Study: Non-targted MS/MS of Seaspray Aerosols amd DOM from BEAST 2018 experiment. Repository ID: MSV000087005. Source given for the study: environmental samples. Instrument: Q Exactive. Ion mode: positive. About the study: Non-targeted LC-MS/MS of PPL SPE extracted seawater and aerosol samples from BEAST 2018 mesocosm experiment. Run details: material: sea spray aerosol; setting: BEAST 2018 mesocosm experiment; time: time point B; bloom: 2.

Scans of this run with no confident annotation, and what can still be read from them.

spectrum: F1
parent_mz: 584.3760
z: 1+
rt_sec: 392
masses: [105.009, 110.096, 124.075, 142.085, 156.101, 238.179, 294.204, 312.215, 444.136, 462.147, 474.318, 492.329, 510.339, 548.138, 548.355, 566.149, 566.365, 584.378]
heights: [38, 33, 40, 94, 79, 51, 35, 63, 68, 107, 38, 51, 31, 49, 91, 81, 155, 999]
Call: Mass differences fit H2O to 566.365, 2 H2O to 548.355. Fragments with one fitting formula: 156.101 C8H14NO2+, 142.085 C7H12NO2+, 124.075 C7H10NO+, 110.096 C7H12N+.

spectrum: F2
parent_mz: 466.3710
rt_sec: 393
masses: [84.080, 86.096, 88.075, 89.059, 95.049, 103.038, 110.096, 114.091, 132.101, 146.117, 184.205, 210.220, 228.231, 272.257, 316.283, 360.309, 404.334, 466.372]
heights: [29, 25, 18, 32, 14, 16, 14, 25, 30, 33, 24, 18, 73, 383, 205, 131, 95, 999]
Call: Ion formula probably C24H52NO7+.
Structure candidates for C24H51NO7 [M+H]+, most likely first: CCCCCCCCCCN(CCOCCO)CCOCCOCCOCCOCCO (in silico), p=0.10; something else, p=0.90
Annotated peaks: 84.080 C5H10N+; 86.096 C5H12N+; 88.075 C4H10NO+; 103.038 C4H7O3+; 114.091 C6H12NO+; 132.101 C6H14NO2+; 146.117 C7H16NO2+; 184.205 C12H26N+; 210.220 C14H28N+; 228.231 C14H30NO+; 272.257 C16H34NO2+ (C8H18O5 lost); 316.283 C18H38NO3+ (C6H14O4 lost); 360.309 C20H42NO4+ (C4H10O3 lost); 404.334 C22H46NO5+ (C2H6O2 lost); 466.372 precursor

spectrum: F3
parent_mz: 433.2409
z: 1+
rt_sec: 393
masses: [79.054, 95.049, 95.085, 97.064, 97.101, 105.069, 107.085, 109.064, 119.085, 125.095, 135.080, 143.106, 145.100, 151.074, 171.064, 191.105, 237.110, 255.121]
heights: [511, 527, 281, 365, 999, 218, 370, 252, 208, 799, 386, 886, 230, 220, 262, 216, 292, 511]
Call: Tentative formulas, best first: C21H37O9+ (100% of fragment height). If right, neutral C21H36O9, [M+H]+. Assuming C21H37O9+: main product ions: 255.121 C13H19O5+, 237.110 C13H17O4+, 191.105 C12H15O2+, 171.064 C8H11O4+, 151.074 C9H11O2+, 145.100 C11H13+, 143.106 C8H15O2+, 135.080 C9H11O+, 125.095 C8H13O+, 119.085 C9H11+, 109.064 C7H9O+, 107.085 C8H11+, 105.069 C8H9+, 97.101 C7H13+, 97.064 C6H9O+, 95.085 C7H11+, 95.049 C6H7O+, 79.054 C6H7+.

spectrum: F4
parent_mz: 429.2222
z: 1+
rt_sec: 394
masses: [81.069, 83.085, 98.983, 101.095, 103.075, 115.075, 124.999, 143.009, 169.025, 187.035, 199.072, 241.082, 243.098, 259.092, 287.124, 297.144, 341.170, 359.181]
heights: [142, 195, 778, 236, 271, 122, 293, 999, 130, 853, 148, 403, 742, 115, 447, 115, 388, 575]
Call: Ion C18H38O9P+, likely [M+H]+ of C18H37O9P; structure open.
Annotated peaks: 81.069 C6H9+; 83.085 C6H11+; 98.983 H4O4P+; 101.095 C6H13O+; 103.075 C5H11O2+; 115.075 C6H11O2+; 124.999 C2H6O4P+; 143.009 C2H8O5P+; 169.025 C4H10O5P+; 187.035 C4H12O6P+; 199.072 C6H16O5P+; 241.082 C8H18O6P+ (C10H20O3 lost); 243.098 C8H20O6P+ (C10H18O3 lost); 259.092 C8H20O7P+ (C10H18O2 lost); 287.124 C10H24O7P+ (C8H14O2 lost); 297.144 C12H26O6P+ (C6H12O3 lost); 341.170 C14H30O7P+ (C4H8O2 lost); 359.181 C14H32O8P+ (C4H6O lost)

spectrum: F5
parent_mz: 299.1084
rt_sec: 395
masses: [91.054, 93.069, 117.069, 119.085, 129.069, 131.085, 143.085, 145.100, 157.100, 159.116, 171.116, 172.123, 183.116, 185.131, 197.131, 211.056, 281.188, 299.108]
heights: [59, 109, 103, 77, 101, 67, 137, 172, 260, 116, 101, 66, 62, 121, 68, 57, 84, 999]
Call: Likely Triethyl citrate, CCOC(=O)CC(O)(CC(=O)OCC)C(=O)OCC or a close isomer (C12H20O7, [M+Na]+).
Structure candidates for C12H20O7 [M+Na]+, most likely first: Triethyl citrate, CCOC(=O)CC(O)(CC(=O)OCC)C(=O)OCC, p=0.37; something else, p=0.63
Annotated peaks: 91.054 C7H7+; 93.069 C7H9+; 117.069 C9H9+ (C3H11NaO7 lost); 119.085 C9H11+ (C3H9NaO7 lost); 129.069 C10H9+ (C2H11NaO7 lost); 131.085 C10H11+ (C2H9NaO7 lost); 143.085 C11H11+ (CH9NaO7 lost); 145.100 C11H13+ (CH7NaO7 lost); 157.100 C12H13+ (H7NaO7 lost); 211.056 C8H12NaO5+ (C4H8O2 lost); 299.108 precursor

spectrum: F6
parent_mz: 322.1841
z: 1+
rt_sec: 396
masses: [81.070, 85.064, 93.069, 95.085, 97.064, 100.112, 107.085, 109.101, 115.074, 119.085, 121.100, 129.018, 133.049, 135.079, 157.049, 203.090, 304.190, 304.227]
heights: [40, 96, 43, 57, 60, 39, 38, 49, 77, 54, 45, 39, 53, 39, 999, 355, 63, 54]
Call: Ion C14H28NO7+, likely [M+NH4]+ of C14H24O7; structure open.
Annotated peaks: 85.064 C5H9O+; 93.069 C7H9+; 95.085 C7H11+; 97.064 C6H9O+; 109.101 C8H13+; 115.074 C6H11O2+; 119.085 C9H11+; 121.100 C9H13+; 133.049 C5H9O4+ (C9H19NO3 lost); 157.049 C7H9O4+ (C7H19NO3 lost); 203.090 C9H15O5+ (C5H13NO2 lost)

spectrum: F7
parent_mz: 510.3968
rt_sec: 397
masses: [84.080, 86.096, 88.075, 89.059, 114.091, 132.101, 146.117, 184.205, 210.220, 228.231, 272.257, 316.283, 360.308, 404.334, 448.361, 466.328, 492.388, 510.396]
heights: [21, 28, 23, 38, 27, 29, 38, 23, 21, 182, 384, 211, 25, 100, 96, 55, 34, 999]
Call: Tentative formulas, best first: C26H56NO8+ (91% of fragment height). If right, neutral C26H55NO8, [M+H]+. Assuming C26H56NO8+: peaks explained: 448.361 C24H50NO6+, 404.334 C22H46NO5+, 360.308 C20H42NO4+, 316.283 C18H38NO3+, 272.257 C16H34NO2+, 228.231 C14H30NO+, 210.220 C14H28N+, 184.205 C12H26N+, 146.117 C7H16NO2+, 132.101 C6H14NO2+, 114.091 C6H12NO+, 89.059 C4H9O2+, 88.075 C4H10NO+, 86.096 C5H12N+, 84.080 C5H10N+.

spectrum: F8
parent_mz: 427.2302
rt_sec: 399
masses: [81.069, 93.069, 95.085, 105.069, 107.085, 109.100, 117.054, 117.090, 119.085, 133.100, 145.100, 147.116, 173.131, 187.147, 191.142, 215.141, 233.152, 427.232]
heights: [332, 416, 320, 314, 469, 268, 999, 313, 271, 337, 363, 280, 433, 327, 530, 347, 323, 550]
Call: Ion C22H35O8+, likely [M+H]+ of C22H34O8; structure open.
Annotated peaks: 81.069 C6H9+; 93.069 C7H9+; 95.085 C7H11+; 105.069 C8H9+; 107.085 C8H11+; 109.100 C8H13+; 117.054 C5H9O3+; 117.090 C6H13O2+; 119.085 C9H11+; 133.100 C10H13+; 145.100 C11H13+; 147.116 C11H15+; 173.131 C13H17+; 187.147 C14H19+; 191.142 C13H19O+; 215.141 C15H19O+; 233.152 C15H21O2+ (C7H14O6 lost); 427.232 precursor

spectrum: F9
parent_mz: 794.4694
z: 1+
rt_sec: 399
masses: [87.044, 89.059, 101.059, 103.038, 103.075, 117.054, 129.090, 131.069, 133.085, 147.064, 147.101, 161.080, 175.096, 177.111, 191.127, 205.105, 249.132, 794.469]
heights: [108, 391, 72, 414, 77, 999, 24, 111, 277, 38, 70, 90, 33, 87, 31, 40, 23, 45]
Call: Fragments with one fitting formula: 161.080 C7H13O4+, 147.101 C7H15O3+, 133.085 C6H13O3+, 131.069 C6H11O3+, 117.054 C5H9O3+, 103.075 C5H11O2+, 103.038 C4H7O3+, 101.059 C5H9O2+, 89.059 C4H9O2+, 87.044 C4H7O2+. Often a marker: 133.085 (polyethylene glycol unit), 89.059 (polyethylene glycol unit); isomers are possible.

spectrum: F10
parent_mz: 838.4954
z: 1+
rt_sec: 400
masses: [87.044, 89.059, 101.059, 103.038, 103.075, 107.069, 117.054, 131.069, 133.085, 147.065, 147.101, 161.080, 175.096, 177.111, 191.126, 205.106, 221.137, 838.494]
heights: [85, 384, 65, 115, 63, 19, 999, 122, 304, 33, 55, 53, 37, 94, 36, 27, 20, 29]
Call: Fragments with one fitting formula: 161.080 C7H13O4+, 147.101 C7H15O3+, 133.085 C6H13O3+, 131.069 C6H11O3+, 117.054 C5H9O3+, 103.075 C5H11O2+, 103.038 C4H7O3+, 101.059 C5H9O2+, 89.059 C4H9O2+, 87.044 C4H7O2+. Often a marker: 133.085 (polyethylene glycol unit), 89.059 (polyethylene glycol unit); isomers are possible.

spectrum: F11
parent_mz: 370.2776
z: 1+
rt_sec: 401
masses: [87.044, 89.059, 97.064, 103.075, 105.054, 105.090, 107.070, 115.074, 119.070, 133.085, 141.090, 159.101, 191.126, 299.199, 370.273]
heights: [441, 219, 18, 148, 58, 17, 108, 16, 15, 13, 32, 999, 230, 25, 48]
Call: Ion C17H40NO7+, likely [M+NH4]+ of C17H36O7; structure open.
Annotated peaks: 87.044 C4H7O2+; 89.059 C4H9O2+; 103.075 C5H11O2+; 105.054 C4H9O3+; 107.070 C4H11O3+; 159.101 C8H15O3+; 191.126 C9H19O4+ (C8H21NO3 lost)

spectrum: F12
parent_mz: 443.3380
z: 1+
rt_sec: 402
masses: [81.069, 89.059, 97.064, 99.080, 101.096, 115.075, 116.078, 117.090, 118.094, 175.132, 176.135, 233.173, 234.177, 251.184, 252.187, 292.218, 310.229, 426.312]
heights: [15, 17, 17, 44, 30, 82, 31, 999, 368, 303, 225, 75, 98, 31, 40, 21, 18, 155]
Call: Tentatively PPG (7), CC(O)COC(C)COC(C)COC(C)COC(C)COC(C)COC(C)CO or a related isomer (C21H44O8, [M+NH4]+). What was isolated is the M+1 isotope of that ion.

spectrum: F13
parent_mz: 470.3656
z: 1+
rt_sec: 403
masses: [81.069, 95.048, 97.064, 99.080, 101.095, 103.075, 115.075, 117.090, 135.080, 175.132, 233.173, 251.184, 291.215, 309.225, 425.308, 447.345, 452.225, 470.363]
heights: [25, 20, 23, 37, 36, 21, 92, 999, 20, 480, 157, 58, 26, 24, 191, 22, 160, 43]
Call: Mass differences fit C2H7N to 425.308. Fragments with one fitting formula: 117.090 C6H13O2+, 115.075 C6H11O2+.

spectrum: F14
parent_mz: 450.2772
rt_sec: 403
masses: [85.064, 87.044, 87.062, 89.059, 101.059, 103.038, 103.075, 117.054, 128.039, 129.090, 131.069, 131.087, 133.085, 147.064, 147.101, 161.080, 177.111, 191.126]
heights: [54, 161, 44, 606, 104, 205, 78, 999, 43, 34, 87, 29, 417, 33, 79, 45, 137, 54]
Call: Fragments with one fitting formula: 147.101 C7H15O3+, 133.085 C6H13O3+, 131.069 C6H11O3+, 117.054 C5H9O3+, 103.075 C5H11O2+, 103.038 C4H7O3+, 101.059 C5H9O2+, 89.059 C4H9O2+, 87.044 C4H7O2+, 85.064 C5H9O+. Often a marker: 133.085 (polyethylene glycol unit), 89.059 (polyethylene glycol unit); isomers are possible. Tentative formulas, best first: C20H40N3O8+ (89% of fragment height).

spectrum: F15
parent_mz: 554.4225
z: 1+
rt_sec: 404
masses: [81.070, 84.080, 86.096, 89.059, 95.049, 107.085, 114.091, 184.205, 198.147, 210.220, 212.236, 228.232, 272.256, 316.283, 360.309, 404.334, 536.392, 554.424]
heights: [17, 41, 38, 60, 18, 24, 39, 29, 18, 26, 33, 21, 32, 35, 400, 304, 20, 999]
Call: Ion C28H60NO9+, likely [M+H]+ of C28H59NO9; structure open.
Structure candidates for C28H59NO9 [M+H]+, most likely first: CCCCCCCCCCN(CCOCCOCCOCCO)CCOCCOCCOCCOCCO (in silico), p=0.21; something else, p=0.79
Annotated peaks: 81.070 C6H9+; 84.080 C5H10N+; 86.096 C5H12N+; 89.059 C4H9O2+; 95.049 C6H7O+; 107.085 C8H11+; 114.091 C6H12NO+; 184.205 C12H26N+; 198.147 C11H20NO2+; 210.220 C14H28N+; 212.236 C14H30N+; 272.256 C16H34NO2+; 316.283 C18H38NO3+; 360.309 C20H42NO4+ (C8H18O5 lost); 404.334 C22H46NO5+ (C6H14O4 lost); 554.424 precursor

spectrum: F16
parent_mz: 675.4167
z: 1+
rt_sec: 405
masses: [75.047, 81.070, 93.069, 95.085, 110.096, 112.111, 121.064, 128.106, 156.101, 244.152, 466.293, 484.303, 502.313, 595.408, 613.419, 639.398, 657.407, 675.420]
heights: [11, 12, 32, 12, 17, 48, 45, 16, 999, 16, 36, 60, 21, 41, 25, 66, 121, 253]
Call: Ion C37H59N2O9+, likely [M+H]+ of C37H58N2O9; structure open. Another ion of the same compound would help confirm this.
Annotated peaks: 112.111 C7H14N+; 121.064 C8H9O+; 156.101 C8H14NO2+; 484.303 C29H42NO5+ (C8H17NO4 lost); 595.408 C36H55N2O5+ (CH4O4 lost); 639.398 C37H55N2O7+ (2 H2O lost); 657.407 C37H57N2O8+ (H2O lost); 675.420 precursor

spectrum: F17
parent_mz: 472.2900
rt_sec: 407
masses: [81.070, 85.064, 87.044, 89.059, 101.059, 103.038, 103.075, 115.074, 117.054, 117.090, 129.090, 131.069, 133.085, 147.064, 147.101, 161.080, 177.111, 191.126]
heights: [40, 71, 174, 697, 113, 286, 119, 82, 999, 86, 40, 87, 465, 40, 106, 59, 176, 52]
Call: Fragments with one fitting formula: 161.080 C7H13O4+, 147.101 C7H15O3+, 133.085 C6H13O3+, 131.069 C6H11O3+, 117.090 C6H13O2+, 117.054 C5H9O3+, 115.074 C6H11O2+, 103.075 C5H11O2+, 103.038 C4H7O3+, 101.059 C5H9O2+, 89.059 C4H9O2+, 87.044 C4H7O2+, 85.064 C5H9O+. Often a marker: 133.085 (polyethylene glycol unit), 89.059 (polyethylene glycol unit); isomers are possible.

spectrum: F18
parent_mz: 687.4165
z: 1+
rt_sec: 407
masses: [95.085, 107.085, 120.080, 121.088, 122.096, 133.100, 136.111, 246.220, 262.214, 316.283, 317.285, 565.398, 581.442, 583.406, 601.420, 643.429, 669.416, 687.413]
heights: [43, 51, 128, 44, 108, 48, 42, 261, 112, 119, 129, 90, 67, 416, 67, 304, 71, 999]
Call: Fragments with one fitting formula: 136.111 C9H14N+, 133.100 C10H13+, 122.096 C8H12N+, 120.080 C8H10N+, 107.085 C8H11+, 95.085 C7H11+. Often a marker: 120.080 (phenylalanine immonium); isomers are possible. Tentative formulas, best first: C38H59N2O9+ (82% of fragment height).

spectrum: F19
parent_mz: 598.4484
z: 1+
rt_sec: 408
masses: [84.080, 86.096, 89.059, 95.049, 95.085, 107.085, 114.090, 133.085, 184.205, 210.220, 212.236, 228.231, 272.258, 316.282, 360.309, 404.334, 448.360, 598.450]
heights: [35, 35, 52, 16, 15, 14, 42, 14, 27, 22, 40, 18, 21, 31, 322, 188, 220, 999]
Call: Tentative formulas, best first: C30H64NO10+ (96% of fragment height). Assuming C30H64NO10+: fragments: 448.360 C24H50NO6+, 404.334 C22H46NO5+, 360.309 C20H42NO4+, 316.282 C18H38NO3+, 228.231 C14H30NO+, 212.236 C14H30N+, 210.220 C14H28N+, 184.205 C12H26N+, 133.085 C6H13O3+, 107.085 C8H11+, 95.085 C7H11+, 95.049 C6H7O+, 89.059 C4H9O2+.

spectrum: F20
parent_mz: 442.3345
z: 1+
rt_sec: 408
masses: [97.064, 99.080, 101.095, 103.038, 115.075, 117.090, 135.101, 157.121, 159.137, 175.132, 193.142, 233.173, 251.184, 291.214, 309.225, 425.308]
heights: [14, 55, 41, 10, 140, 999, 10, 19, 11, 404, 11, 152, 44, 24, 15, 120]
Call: Likely PPG (7), CC(O)COC(C)COC(C)COC(C)COC(C)COC(C)COC(C)CO (C21H44O8, [M+NH4]+).
Structure candidates for C21H44O8 [M+NH4]+, most likely first: PPG (7), CC(O)COC(C)COC(C)COC(C)COC(C)COC(C)COC(C)CO, p=0.76; CC(O)COCC(C)OCC(C)OCC(C)OCC(C)OCC(C)OCC(C)O, p=0.04; something else, p=0.20
Annotated peaks: 99.080 C6H11O+; 101.095 C6H13O+; 115.075 C6H11O2+; 117.090 C6H13O2+; 175.132 C9H19O3+; 233.173 C12H25O4+; 251.184 C12H27O5+ (C9H21NO3 lost); 425.308 C21H45O8+ (NH3 lost)

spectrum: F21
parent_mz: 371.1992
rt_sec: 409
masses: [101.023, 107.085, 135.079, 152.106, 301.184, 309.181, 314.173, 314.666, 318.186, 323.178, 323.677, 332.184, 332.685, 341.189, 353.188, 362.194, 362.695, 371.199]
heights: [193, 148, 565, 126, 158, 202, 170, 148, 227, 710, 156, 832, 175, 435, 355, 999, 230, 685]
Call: Mass differences fit H2O to 353.188, CH2O to 341.189. Fragments with one fitting formula: 152.106 C9H14NO+, 135.079 C9H11O+, 107.085 C8H11+, 101.023 C4H5O3+.

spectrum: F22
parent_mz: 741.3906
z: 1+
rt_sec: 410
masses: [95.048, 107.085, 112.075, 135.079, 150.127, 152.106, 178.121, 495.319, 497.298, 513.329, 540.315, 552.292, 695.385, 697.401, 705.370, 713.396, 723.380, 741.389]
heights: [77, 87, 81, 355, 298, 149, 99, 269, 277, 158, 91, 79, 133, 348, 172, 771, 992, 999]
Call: Mass differences fit H2O to 723.380, CO to 713.396, 2 H2O to 705.370, CO2 to 697.401. Tentative formulas, best first: C40H57N2O11+ (97% of fragment height); C32H61N4O13S+ (94% of fragment height). If right, neutral C40H56N2O11, [M+H]+. Assuming C40H57N2O11+: assigned ions: 723.380 C40H55N2O10+, 713.396 C39H57N2O10+, 705.370 C40H53N2O9+, 697.401 C39H57N2O9+, 695.385 C39H55N2O9+, 552.292 C32H42NO7+, 513.329 C30H45N2O5+, 497.298 C29H41N2O5+, 495.319 C30H43N2O4+, 178.121 C11H16NO+, 152.106 C9H14NO+, 150.127 C10H16N+, 135.079 C9H11O+, 112.075 C6H10NO+, 107.085 C8H11+, 95.048 C6H7O+.

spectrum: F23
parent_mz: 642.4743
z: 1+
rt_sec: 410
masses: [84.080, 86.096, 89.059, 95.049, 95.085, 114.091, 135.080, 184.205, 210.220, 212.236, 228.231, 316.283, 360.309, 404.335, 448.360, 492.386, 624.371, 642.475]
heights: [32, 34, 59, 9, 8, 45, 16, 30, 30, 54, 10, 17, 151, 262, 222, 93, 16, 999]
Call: Ion formula probably C32H68NO11+.
Annotated peaks: 84.080 C5H10N+; 86.096 C5H12N+; 89.059 C4H9O2+; 114.091 C6H12NO+; 135.080 C9H11O+; 184.205 C12H26N+; 210.220 C14H28N+; 212.236 C14H30N+; 316.283 C18H38NO3+; 360.309 C20H42NO4+; 404.335 C22H46NO5+; 448.360 C24H50NO6+ (C8H18O5 lost); 492.386 C26H54NO7+ (C6H14O4 lost); 642.475 precursor

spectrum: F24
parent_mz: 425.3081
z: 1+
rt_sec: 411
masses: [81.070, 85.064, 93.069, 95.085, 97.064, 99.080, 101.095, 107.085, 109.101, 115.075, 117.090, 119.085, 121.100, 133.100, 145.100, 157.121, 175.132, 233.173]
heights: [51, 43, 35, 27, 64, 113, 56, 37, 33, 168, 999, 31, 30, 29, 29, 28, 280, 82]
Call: Likely PPG (7), CC(O)COC(C)COC(C)COC(C)COC(C)COC(C)COC(C)CO or a close isomer (C21H44O8, [M+H]+).
Structure candidates for C21H44O8 [M+H]+, most likely first: PPG (7), CC(O)COC(C)COC(C)COC(C)COC(C)COC(C)COC(C)CO, p=0.33; OCCCOCCCOCCCOCCCOCCCOCCCOCCCO, p=0.05; CC(O)COCC(C)OCC(C)OCC(C)OCC(C)OCC(C)OCC(C)O, p=0.04; something else, p=0.58
Annotated peaks: 81.070 C6H9+; 85.064 C5H9O+; 97.064 C6H9O+; 99.080 C6H11O+; 101.095 C6H13O+; 115.075 C6H11O2+; 117.090 C6H13O2+; 175.132 C9H19O3+; 233.173 C12H25O4+ (C9H20O4 lost)

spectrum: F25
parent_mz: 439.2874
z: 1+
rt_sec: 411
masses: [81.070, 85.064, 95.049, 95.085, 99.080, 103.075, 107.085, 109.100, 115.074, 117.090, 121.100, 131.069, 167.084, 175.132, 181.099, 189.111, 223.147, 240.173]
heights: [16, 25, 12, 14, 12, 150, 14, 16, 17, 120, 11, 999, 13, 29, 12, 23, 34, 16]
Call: Ion C21H43O9+, likely [M+H]+ of C21H42O9; structure open.
Structure candidates for C21H42O9 [M+H]+, most likely first: CC(O)COC(C)COC(C)COC(C)COC(C)COC(C)COC(C)C(=O)O (in silico), p=0.15; CC(O)COC(C)COC(C)COC(C)COC(C)COC(C)COCCC(=O)O, p=0.09; something else, p=0.76
Annotated peaks: 103.075 C5H11O2+; 117.090 C6H13O2+; 131.069 C6H11O3+
